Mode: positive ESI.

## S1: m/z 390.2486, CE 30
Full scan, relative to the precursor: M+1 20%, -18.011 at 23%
59.060:25 74.096:55[C4H12N+] 88.112:100[C5H14N+] 95.085:17[C7H11+] 97.065:42[C6H9O+] 99.044:49[C5H7O2+] 99.080:16[C6H11O+] 101.060:23[C5H9O2+] 102.128:17[C6H16N+] 109.064:22[C7H9O+] 111.080:21[C7H11O+] 113.060:35[C6H9O2+] 115.075:30[C6H11O2+] 121.101:16[C9H13+] 123.080:43[C8H11O+] 149.023:47[C8H5O3+] 153.090:13[C9H13O2+] 169.086:54[C9H13O3+]
What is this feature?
Tentative composition C19H36NO7+. This scan alone may not settle the call. Eluted at 1660 s.

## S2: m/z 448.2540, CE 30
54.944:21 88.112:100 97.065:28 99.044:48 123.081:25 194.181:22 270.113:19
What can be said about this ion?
Small ions: 123.081 C8H11O+, 99.044 C5H7O2+, 97.065 C6H9O+, 88.112 C5H14N+. The spectrum may be mixed. Eluted at 1660 s.

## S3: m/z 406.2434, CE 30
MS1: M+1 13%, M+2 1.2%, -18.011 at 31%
59.049:15[C3H7O+] 59.060:35 60.081:16 74.096:18 88.112:100 95.085:21[C7H11+] 97.065:72[C6H9O+] 99.044:55[C5H7O2+] 99.080:17[C6H11O+] 101.060:39[C5H9O2+] 102.127:28 109.065:23[C7H9O+] 111.080:19[C7H11O+] 113.059:33[C6H9O2+] 115.075:34[C6H11O2+] 123.081:40[C8H11O+] 137.096:18[C9H13O+] 169.086:39[C9H13O3+]
Annotation?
Tentative composition C19H36NO8+. Eluted at 1661 s.

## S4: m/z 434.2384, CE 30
58.049:41 74.096:100[C4H12N+] 88.112:99[C5H14N+] 97.064:47[C6H9O+] 123.081:68[C8H11O+] 381.023:45
Annotation?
Tentative composition C20H36NO9+. This scan alone may not settle the call. The spectrum may be mixed. Eluted at 1661 s.

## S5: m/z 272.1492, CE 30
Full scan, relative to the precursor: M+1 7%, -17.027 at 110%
101.870:30 111.044:51[C6H7O2+] 123.081:31[C8H11O+] 167.107:100[C10H15O2+] 255.124:38
What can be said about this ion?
C13H22NO5+; most likely C13H18O5 as [M+NH4]+. No structure assigned. This scan alone may not settle the call. Eluted at 1659 s.

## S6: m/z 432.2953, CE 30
59.060:35 74.096:24[C4H12N+] 88.112:100[C5H14N+] 97.065:22[C6H9O+] 123.081:25[C8H11O+] 147.054:21 329.186:23
Identity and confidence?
Tentative composition C22H42NO7+. This scan alone may not settle the call. The spectrum may be mixed. Eluted at 1659 s.

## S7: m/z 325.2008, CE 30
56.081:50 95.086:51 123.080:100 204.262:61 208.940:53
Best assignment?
Ion formula C18H29O5+; adduct and structure open. This scan alone may not settle the call. Much of the strong signal is not assigned to this ion. The spectrum may be mixed. Eluted at 1659 s.

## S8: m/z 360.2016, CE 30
88.112:100[C5H14N+] 99.044:50[C5H7O2+] 111.044:62[C6H7O2+] 113.059:60[C6H9O2+] 309.201:38
Best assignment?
Tentative composition C17H30NO7+. This scan alone may not settle the call. The spectrum may be mixed. Eluted at 1662 s.

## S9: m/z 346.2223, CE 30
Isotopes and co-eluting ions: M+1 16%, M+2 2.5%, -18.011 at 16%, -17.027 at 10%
74.096:74[C4H12N+] 88.112:100[C5H14N+] 99.044:78[C5H7O2+] 215.763:74 295.193:61
Annotation?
Tentative composition C17H32NO6+. Eluted at 1662 s.

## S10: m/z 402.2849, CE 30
80.048:36 88.112:100[C5H14N+] 102.128:60[C6H16N+] 103.950:32 110.095:33 113.059:35[C6H9O2+]
What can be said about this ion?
Ion formula C21H40NO6+; adduct and structure open. This scan alone may not settle the call. The spectrum may be mixed. Eluted at 1659 s.

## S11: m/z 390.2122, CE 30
58.071:34 88.112:100 96.045:35 115.076:52[C6H11O2+] 149.022:35[C8H5O3+] 169.087:53 196.006:30
Identity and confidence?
Tentative composition C18H32NO8+. This scan alone may not settle the call. The spectrum may be mixed. Eluted at 1659 s.

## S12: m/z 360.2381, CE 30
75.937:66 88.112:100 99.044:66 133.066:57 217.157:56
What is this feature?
Tentative composition C18H34NO6+. The spectrum may be mixed. Eluted at 1660 s.

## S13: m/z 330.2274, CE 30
59.061:63 65.996:69 74.097:75[C4H12N+] 77.026:59[C5H3N+•] 88.112:100[C5H14N+] 177.199:57
Identity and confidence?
Ion formula C17H32NO5+; adduct and structure open. This scan alone may not settle the call. The spectrum may be mixed. Eluted at 1662 s.

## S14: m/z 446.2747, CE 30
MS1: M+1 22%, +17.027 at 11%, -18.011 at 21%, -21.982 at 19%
74.096:28[C4H12N+] 88.112:100[C5H14N+] 120.001:28 123.080:38[C8H11O+] 320.218:26 402.971:29 409.758:28
Identity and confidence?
Tentative composition C22H40NO8+. Another ion of the same compound would help confirm this. Eluted at 1659 s.

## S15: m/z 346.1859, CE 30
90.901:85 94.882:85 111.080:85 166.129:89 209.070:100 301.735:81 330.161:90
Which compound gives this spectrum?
Tentative composition C16H28NO7+. This scan alone may not settle the call. Much of the strong signal is not assigned to this ion. The spectrum may be mixed. Eluted at 1661 s.

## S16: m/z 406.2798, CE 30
88.112:100[C5H14N+] 97.065:99[C6H9O+] 99.044:58[C5H7O2+] 371.457:56
What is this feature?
Tentative composition C20H40NO7+. This scan alone may not settle the call. The spectrum may be mixed. Eluted at 1660 s.

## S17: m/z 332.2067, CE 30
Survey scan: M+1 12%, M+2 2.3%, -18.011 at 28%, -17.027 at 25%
88.112:100[C5H14N+] 99.045:62 109.101:61[C8H13+] 123.080:69[C8H11O+] 129.161:65 169.086:98[C9H13O3+]
What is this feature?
Tentative composition C16H30NO6+. This scan alone may not settle the call. Eluted at 1660 s.

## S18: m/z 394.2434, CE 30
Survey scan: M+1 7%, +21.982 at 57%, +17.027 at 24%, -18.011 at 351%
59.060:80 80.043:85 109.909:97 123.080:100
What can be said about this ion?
Tentative composition C18H36NO8+. Another ion of the same compound would help confirm this. Much of the strong signal is not assigned to this ion. Eluted at 1662 s.

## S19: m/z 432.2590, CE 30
74.096:38[C4H12N+] 88.112:100[C5H14N+] 94.882:26 102.048:25 140.076:23 202.774:24
Identity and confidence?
Tentative composition C21H38NO8+. This scan alone may not settle the call. The spectrum may be mixed. Eluted at 1660 s.

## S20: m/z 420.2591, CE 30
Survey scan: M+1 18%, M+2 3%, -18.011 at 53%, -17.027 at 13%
88.112:48 97.064:100[C6H9O+] 99.044:79[C5H7O2+] 200.026:54 393.323:46
Best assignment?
Tentative composition C20H38NO8+. This scan alone may not settle the call. Eluted at 1660 s.

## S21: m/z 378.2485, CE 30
57.033:87[C3H5O+] 74.096:42 85.064:38[C5H9O+] 97.065:100[C6H9O+] 99.044:58[C5H7O2+] 131.071:49[C6H11O3+] 279.784:36 314.242:32
Best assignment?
Ion formula C18H36NO7+; adduct and structure open. This scan alone may not settle the call. The spectrum may be mixed. Eluted at 1662 s.

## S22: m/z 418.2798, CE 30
59.060:72 74.097:79[C4H12N+] 88.112:100[C5H14N+] 123.080:67[C8H11O+] 262.767:50 298.777:46
Best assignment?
Tentative composition C21H40NO7+. This scan alone may not settle the call. The spectrum may be mixed. Eluted at 1659 s.

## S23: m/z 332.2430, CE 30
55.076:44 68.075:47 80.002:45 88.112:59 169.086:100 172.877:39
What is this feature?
Tentative composition C17H34NO5+. Much of the strong signal is not assigned to this ion. The spectrum may be mixed. Eluted at 1662 s.

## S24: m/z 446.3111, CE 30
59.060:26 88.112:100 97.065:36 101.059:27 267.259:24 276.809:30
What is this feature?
Small ions: 101.059 C5H9O2+, 97.065 C6H9O+, 88.112 C5H14N+, 59.060 C2H7N2+. The spectrum may be mixed. Eluted at 1662 s.

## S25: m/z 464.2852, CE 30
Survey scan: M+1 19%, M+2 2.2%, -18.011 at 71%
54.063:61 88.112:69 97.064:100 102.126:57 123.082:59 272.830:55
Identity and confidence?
Tentative composition C22H42NO9+. This scan alone may not settle the call. Eluted at 1660 s.

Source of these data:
Mass spectrometer: Thermo Orbitrap ID-X Tribrid
Study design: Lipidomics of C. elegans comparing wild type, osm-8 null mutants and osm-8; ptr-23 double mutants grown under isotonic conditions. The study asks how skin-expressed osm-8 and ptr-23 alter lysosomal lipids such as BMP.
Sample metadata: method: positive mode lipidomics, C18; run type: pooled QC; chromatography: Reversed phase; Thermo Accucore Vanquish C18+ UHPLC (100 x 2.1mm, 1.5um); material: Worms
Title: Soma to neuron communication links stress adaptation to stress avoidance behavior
